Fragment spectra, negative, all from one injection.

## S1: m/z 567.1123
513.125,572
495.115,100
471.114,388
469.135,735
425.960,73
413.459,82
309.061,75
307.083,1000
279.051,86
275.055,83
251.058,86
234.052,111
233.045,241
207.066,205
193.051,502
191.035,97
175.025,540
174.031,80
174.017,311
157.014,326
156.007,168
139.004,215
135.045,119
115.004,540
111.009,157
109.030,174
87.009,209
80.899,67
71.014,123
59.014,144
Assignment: Neutral losses: H3PO4 to 469.135. By mass alone: 157.014 C6H5O5-, 115.004 C4H3O4-, 111.009 C5H3O3-, 109.030 C6H5O2-, 87.009 C3H3O3-, 71.014 C3H3O2-, 59.014 C2H3O2-. Formula candidates: C22H28ClO15- (score 0.17, explains 97%). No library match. CE 27.5.

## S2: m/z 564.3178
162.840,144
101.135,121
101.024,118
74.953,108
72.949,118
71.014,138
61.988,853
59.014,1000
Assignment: Tentative composition C30H46NO9-. Confidence 0.74. CE 27.5.
Fragment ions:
  101.135 C7H17-
  101.024 C4H5O3-
  71.014 C3H3O2-
  59.014 C2H3O2-

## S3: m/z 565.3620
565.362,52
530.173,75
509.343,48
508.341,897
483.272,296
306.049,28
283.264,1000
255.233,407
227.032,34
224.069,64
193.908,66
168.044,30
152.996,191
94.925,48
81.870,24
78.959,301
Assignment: Formula candidates: C27H54N2O8P- (score 0.50, explains 72%). Assuming C27H54N2O8P-: peaks explained: 508.341 C25H51NO7P-, 283.264 C18H35O2-, 255.233 C16H31O2-, 224.069 C7H15NO5P-, 152.996 C3H6O5P-, 78.959 O3P-. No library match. CE 27.5.

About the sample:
Study organism: Sagittaria trifolia
MS platform: Q Exactive
Data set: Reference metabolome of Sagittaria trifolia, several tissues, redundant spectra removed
